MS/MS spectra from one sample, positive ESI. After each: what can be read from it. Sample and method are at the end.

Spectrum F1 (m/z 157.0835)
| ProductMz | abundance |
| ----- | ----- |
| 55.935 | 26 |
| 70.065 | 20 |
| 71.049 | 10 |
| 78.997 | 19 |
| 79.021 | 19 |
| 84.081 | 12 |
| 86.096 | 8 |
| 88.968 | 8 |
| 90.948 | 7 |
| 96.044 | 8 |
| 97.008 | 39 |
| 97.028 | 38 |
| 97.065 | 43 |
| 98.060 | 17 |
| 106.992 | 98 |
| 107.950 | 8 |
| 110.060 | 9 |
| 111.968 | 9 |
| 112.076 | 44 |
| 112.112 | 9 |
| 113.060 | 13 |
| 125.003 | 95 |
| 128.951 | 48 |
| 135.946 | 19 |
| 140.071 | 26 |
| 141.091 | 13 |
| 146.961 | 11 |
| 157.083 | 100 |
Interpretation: Low-mass fragments fit 113.060 C6H9O2+, 112.076 C6H10NO+, 110.060 C6H8NO+, 98.060 C5H8NO+, 97.028 C5H5O2+, 96.044 C5H6NO+, 84.081 C5H10N+. Formula: undetermined. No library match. Eluted at 0.7 min.

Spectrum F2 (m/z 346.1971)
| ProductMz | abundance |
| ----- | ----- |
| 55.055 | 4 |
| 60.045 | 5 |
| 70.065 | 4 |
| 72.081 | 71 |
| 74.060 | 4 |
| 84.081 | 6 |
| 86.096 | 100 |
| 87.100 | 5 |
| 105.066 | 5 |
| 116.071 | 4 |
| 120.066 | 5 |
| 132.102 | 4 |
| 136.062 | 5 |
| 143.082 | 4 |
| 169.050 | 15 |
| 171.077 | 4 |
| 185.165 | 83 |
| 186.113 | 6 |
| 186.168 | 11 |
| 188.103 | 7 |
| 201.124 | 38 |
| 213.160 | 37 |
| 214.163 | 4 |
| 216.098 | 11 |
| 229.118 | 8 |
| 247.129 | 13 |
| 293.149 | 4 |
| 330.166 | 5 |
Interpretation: C15H28N3O6+; most likely C15H27N3O6 as [M+H]+. No structure assigned. Class: Polypeptides. Estimated probability 0.97. Eluted at 0.7 min.
Fragment ions: 330.166 C14H24N3O6+; 247.129 C10H19N2O5+; 229.118 C10H17N2O4+; 216.098 C8H14N3O4+; 213.160 C11H21N2O2+; 201.124 C9H17N2O3+; 188.103 C7H14N3O3+; 186.113 C9H16NO3+; 185.165 C10H21N2O+; 169.050 C8H9O4+; 143.082 C6H11N2O2+; 132.102 C6H14NO2+; 120.066 C4H10NO3+; 116.071 C5H10NO2+; 105.066 C3H9N2O2+; 86.096 C5H12N+; 84.081 C5H10N+; 74.060 C3H8NO+; 72.081 C4H10N+; 60.045 C2H6NO+; 55.055 C4H7+
Chance of each structure for C15H27N3O6 [M+H]+: Val-Leu-Asp, CC(C)CC(NC(=O)C(N)C(C)C)C(=O)NC(CC(=O)O)C(=O)O: 11%; Val-Ile-Asp, CCC(C)C(NC(=O)C(N)C(C)C)C(=O)NC(CC(=O)O)C(=O)O: 5%; Leu-Val-Asp, CC(C)CC(N)C(=O)NC(C(=O)NC(CC(=O)O)C(=O)O)C(C)C: 3%; other: 81%

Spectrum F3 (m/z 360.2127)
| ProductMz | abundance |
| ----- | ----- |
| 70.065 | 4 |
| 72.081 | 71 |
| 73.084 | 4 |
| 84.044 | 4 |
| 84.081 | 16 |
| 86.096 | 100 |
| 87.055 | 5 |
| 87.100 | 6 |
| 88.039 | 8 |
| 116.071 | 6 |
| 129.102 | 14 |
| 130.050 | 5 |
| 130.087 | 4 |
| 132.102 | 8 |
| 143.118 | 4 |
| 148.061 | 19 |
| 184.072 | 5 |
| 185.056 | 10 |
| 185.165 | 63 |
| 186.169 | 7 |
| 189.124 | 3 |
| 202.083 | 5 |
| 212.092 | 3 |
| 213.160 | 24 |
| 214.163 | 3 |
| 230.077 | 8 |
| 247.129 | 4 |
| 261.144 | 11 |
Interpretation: Tentatively Leu-Val-Glu, CC(C)CC(N)C(=O)NC(C(=O)NC(CCC(=O)O)C(=O)O)C(C)C or a related isomer (C16H29N3O6, [M+H]+). Class: Polypeptides. Estimated probability 0.51. Eluted at 0.8 min.
Fragment ions: 261.144 C11H21N2O5+; 247.129 C10H19N2O5+; 230.077 C8H12N3O5+; 213.160 C11H21N2O2+; 202.083 C7H12N3O4+; 185.165 C10H21N2O+; 185.056 C7H9N2O4+; 184.072 C7H10N3O3+; 148.061 C5H10NO4+; 132.102 C6H14NO2+; 130.050 C5H8NO3+; 129.102 C6H13N2O+; 116.071 C5H10NO2+; 88.039 C3H6NO2+; 87.055 C3H7N2O+; 86.096 C5H12N+; 84.081 C5H10N+; 72.081 C4H10N+; 70.065 C4H8N+
Chance of each structure for C16H29N3O6 [M+H]+: Val-Ile-Glu, CCC(C)C(NC(=O)C(N)C(C)C)C(=O)NC(CCC(=O)O)C(=O)O: 6%; Leu-Val-Glu, CC(C)CC(N)C(=O)NC(C(=O)NC(CCC(=O)O)C(=O)O)C(C)C: 4%; Ile-Val-Glu, CCC(C)C(N)C(=O)NC(C(=O)NC(CCC(=O)O)C(=O)O)C(C)C: 4%; other: 86%

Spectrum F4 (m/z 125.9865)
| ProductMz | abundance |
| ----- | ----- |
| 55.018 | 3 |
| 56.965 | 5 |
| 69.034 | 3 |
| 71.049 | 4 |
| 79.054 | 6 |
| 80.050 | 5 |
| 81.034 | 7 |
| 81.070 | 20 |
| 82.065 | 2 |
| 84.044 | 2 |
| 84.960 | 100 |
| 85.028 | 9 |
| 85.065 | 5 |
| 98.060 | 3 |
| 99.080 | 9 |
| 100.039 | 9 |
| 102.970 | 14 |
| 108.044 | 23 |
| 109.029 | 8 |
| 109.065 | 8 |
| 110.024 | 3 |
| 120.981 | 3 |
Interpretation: Likely calcium adduct ion: CaC3H4NO2+. Estimated probability 0.65. Eluted at 0.7 min.

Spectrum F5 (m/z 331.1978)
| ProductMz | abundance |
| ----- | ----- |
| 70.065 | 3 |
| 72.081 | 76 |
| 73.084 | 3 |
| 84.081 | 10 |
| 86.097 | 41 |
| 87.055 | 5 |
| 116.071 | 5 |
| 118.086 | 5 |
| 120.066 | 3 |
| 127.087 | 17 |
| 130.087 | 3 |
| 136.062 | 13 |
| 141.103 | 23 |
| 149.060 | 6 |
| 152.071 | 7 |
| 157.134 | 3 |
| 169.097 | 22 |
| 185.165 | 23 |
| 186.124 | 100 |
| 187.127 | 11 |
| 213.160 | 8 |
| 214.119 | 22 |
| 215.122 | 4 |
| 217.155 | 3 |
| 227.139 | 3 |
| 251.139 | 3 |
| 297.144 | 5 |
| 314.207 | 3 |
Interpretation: Tentatively Asn-Val-Val, CC(C)C(NC(=O)C(NC(=O)C(N)CC(N)=O)C(C)C)C(=O)O or a related isomer (C14H26N4O5, [M+H]+). Class: Polypeptides. Estimated probability 0.52. Eluted at 0.8 min.
Fragment ions: 214.119 C9H16N3O3+; 213.160 C11H21N2O2+; 186.124 C8H16N3O2+; 185.165 C10H21N2O+; 169.097 C8H13N2O2+; 152.071 C8H10NO2+; 149.060 C9H9O2+; 141.103 C7H13N2O+; 127.087 C6H11N2O+; 118.086 C5H12NO2+; 116.071 C5H10NO2+; 87.055 C3H7N2O+; 86.097 C5H12N+; 84.081 C5H10N+; 72.081 C4H10N+
Chance of each structure for C14H26N4O5 [M+H]+: Asn-Val-Val, CC(C)C(NC(=O)C(NC(=O)C(N)CC(N)=O)C(C)C)C(=O)O: 37%; other: 63%

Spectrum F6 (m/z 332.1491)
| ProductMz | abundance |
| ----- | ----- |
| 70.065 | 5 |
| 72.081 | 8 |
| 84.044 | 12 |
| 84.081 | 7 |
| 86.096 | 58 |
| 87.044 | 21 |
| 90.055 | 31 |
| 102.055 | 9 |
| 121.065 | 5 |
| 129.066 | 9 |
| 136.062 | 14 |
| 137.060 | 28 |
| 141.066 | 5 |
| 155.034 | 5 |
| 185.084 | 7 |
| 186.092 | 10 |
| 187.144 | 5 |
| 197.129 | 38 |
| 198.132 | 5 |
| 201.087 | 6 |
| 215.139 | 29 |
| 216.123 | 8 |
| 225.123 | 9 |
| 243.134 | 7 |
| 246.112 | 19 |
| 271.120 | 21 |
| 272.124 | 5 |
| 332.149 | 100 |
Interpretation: Tentative composition C18H22NO5+. A better scan would help confirm this. Estimated probability 0.72. Eluted at 0.6 min.
Fragment ions: 332.149 C18H22NO5+ (precursor); 271.120 C16H17NO3+•; 246.112 C14H16NO3+; 216.123 C10H18NO4+; 186.092 C12H12NO+; 185.084 C12H11NO+•; 155.034 C7H7O4+; 137.060 C8H9O2+; 121.065 C8H9O+; 102.055 C4H8NO2+; 90.055 C3H8NO2+; 87.044 C4H7O2+; 86.096 C5H12N+; 84.081 C5H10N+; 84.044 C4H6NO+; 72.081 C4H10N+; 70.065 C4H8N+

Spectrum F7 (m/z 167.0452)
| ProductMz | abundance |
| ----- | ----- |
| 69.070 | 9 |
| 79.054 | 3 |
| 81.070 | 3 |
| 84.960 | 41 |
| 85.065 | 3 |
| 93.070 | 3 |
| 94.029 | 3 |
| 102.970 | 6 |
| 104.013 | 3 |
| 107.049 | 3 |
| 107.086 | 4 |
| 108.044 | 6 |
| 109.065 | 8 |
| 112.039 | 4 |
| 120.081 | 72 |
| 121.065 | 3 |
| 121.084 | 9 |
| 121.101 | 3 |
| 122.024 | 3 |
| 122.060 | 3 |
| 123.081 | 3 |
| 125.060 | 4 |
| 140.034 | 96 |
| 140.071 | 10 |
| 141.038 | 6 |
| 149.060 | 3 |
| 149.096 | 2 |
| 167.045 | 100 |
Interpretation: C7H7N2O3+; most likely C7H6N2O3 as [M+H]+. No structure assigned. Eluted at 0.8 min.

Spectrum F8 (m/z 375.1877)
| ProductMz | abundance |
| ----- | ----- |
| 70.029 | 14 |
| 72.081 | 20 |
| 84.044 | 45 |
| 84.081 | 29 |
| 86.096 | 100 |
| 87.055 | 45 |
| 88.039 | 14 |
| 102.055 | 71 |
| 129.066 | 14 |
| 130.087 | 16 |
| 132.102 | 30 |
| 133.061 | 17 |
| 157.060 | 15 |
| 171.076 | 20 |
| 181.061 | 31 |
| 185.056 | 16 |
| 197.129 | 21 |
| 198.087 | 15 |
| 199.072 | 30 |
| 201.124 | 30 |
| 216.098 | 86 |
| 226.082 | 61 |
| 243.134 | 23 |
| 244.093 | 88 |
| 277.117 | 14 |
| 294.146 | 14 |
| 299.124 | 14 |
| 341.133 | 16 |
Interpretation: Tentatively Asn-Glu-Ile, CCC(C)C(NC(=O)C(CCC(=O)O)NC(=O)C(N)CC(N)=O)C(=O)O or a related isomer (C15H26N4O7, [M+H]+). Class: Polypeptides. Estimated probability 0.52. Eluted at 0.7 min.
Fragment ions: 299.124 C13H19N2O6+; 294.146 C14H20N3O4+; 244.093 C9H14N3O5+; 243.134 C11H19N2O4+; 226.082 C9H12N3O4+; 216.098 C8H14N3O4+; 201.124 C9H17N2O3+; 199.072 C8H11N2O4+; 198.087 C8H12N3O3+; 197.129 C10H17N2O2+; 185.056 C7H9N2O4+; 181.061 C8H9N2O3+; 171.076 C7H11N2O3+; 157.060 C6H9N2O3+; 133.061 C4H9N2O3+; 132.102 C6H14NO2+; 130.087 C6H12NO2+; 129.066 C5H9N2O2+; 102.055 C4H8NO2+; 88.039 C3H6NO2+; 87.055 C3H7N2O+; 86.096 C5H12N+; 84.081 C5H10N+; 84.044 C4H6NO+; 72.081 C4H10N+; 70.029 C3H4NO+
Chance of each structure for C15H26N4O7 [M+H]+: Asn-Glu-Ile, CCC(C)C(NC(=O)C(CCC(=O)O)NC(=O)C(N)CC(N)=O)C(=O)O: 34%; Asn-Glu-Leu, CC(C)CC(NC(=O)C(CCC(=O)O)NC(=O)C(N)CC(N)=O)C(=O)O: 3%; other: 63%

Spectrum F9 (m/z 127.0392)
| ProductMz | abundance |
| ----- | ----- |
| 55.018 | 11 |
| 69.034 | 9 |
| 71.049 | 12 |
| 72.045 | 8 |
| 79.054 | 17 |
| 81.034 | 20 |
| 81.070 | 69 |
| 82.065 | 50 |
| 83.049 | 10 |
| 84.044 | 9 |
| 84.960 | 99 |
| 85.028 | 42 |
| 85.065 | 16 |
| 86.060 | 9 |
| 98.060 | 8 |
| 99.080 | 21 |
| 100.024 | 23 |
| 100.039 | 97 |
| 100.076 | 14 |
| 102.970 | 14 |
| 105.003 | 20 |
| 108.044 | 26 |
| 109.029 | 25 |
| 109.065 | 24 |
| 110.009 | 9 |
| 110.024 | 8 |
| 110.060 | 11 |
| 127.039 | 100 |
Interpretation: Tentative composition C6H7O3+. A better scan would help confirm this. Some main peaks are unassigned, so the spectrum may be mixed. Eluted at 0.7 min.

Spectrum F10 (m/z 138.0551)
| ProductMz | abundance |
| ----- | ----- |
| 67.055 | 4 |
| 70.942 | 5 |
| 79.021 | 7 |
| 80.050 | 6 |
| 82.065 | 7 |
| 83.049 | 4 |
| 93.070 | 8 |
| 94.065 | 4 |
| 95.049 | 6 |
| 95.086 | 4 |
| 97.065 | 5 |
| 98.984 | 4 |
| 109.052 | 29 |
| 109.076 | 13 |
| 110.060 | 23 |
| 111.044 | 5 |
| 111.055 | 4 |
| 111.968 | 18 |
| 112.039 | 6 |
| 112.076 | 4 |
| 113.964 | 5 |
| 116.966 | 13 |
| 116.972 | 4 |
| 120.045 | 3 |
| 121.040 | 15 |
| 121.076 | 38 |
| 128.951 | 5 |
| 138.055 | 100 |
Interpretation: Tentative composition C7H8NO2+. Eluted at 0.7 min.

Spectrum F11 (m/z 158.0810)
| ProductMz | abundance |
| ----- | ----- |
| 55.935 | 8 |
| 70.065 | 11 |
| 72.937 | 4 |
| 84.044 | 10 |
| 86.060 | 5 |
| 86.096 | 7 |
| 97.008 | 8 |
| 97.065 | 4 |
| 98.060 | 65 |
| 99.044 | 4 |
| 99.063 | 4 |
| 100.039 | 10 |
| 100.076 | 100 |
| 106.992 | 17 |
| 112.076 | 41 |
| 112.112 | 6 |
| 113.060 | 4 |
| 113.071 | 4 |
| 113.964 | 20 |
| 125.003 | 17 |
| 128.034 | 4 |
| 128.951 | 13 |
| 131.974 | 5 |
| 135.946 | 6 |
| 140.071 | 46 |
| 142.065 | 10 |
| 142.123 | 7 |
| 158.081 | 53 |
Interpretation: C7H12NO3+; most likely C7H11NO3 as [M+H]+. No structure assigned. Estimated probability 0.78. Eluted at 0.5 min.
Fragment ions: 158.081 C7H12NO3+ (precursor); 140.071 C7H10NO2+; 128.034 C5H6NO3+; 112.076 C6H10NO+; 100.076 C5H10NO+; 100.039 C4H6NO2+; 98.060 C5H8NO+; 97.065 C6H9O+; 86.096 C5H12N+; 86.060 C4H8NO+; 84.044 C4H6NO+; 70.065 C4H8N+
Chance of each structure for C7H11NO3 [M+H]+: N-acetylproline, CC(=O)N1CCCC1C(=O)O: 14%; other: 86%

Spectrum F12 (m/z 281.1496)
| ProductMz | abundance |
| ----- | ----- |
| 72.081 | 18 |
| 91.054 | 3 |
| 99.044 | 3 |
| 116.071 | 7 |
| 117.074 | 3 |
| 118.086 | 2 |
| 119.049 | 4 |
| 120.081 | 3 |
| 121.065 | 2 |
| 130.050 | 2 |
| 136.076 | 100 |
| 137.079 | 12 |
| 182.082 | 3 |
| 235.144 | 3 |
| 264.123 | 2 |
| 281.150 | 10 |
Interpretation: Tentatively Val-Tyr, CC(C)C(N)C(=O)NC(Cc1ccc(O)cc1)C(=O)O or a related isomer (C14H20N2O4, [M+H]+). Class: Carboxylic acids and derivatives. Estimated probability 0.68. Eluted at 0.6 min.
Fragment ions: 281.150 C14H21N2O4+ (precursor); 136.076 C8H10NO+; 119.049 C8H7O+; 116.071 C5H10NO2+; 72.081 C4H10N+
Chance of each structure for C14H20N2O4 [M+H]+: Val-Tyr, CC(C)C(N)C(=O)NC(Cc1ccc(O)cc1)C(=O)O: 22%; Tyrosyl-Valine, CC(C)C(NC(=O)C(N)Cc1ccc(O)cc1)C(=O)O: 5%; other: 73%

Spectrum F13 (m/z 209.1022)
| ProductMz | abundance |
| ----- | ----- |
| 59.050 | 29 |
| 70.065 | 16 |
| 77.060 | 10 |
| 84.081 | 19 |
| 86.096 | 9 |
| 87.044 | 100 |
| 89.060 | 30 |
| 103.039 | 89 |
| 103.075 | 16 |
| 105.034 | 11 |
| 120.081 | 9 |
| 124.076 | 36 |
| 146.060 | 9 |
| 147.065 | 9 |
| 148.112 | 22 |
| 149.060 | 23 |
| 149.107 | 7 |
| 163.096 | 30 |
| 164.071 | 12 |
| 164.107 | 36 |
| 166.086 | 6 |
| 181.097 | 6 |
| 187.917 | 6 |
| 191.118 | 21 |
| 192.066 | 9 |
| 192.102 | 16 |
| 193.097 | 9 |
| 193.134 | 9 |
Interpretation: Mass differences fit CH2O2 to 163.096, C5H8O4 to 77.060. Low-mass fragments fit 147.065 C6H11O4+, 124.076 C7H10NO+, 103.075 C5H11O2+, 103.039 C4H7O3+, 89.060 C4H9O2+, 87.044 C4H7O2+, 86.096 C5H12N+, 84.081 C5H10N+, 77.060 C3H9O2+, 70.065 C4H8N+, 59.050 C3H7O+. Possible markers: 89.060 (polyethylene glycol unit), 84.081 (lysine or pipecolate immonium), 70.065 (proline immonium). Formula: undetermined. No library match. Eluted at 0.6 min.

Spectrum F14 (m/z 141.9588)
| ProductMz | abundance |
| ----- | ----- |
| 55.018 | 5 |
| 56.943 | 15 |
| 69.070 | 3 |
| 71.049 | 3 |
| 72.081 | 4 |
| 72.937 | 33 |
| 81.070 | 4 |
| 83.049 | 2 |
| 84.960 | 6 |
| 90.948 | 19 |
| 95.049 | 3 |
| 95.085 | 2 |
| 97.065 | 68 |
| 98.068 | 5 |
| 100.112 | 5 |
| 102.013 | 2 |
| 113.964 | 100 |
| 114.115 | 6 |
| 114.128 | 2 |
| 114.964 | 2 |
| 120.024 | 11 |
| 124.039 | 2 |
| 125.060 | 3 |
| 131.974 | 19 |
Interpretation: Likely iron adduct ion: FeC3H4NO2+. Estimated probability 0.97. Eluted at 0.7 min.

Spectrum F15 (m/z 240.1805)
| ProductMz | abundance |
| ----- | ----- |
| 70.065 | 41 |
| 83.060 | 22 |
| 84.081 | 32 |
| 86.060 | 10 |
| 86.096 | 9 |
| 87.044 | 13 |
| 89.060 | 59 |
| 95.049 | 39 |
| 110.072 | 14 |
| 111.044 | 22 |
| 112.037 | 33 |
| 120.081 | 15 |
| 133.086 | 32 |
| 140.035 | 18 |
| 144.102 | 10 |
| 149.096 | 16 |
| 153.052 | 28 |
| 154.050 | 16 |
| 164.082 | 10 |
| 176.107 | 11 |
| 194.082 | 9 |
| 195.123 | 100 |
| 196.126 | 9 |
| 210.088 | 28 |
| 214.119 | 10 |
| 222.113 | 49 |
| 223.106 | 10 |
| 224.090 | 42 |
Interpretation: Composition C10H26NO5+; not identified further. Class: Organooxygen compounds. A better scan would help confirm this. Estimated probability 0.91. Eluted at 0.6 min.
Fragment ions: 195.123 C8H19O5+; 111.044 C6H7O2+; 95.049 C6H7O+; 89.060 C4H9O2+; 87.044 C4H7O2+

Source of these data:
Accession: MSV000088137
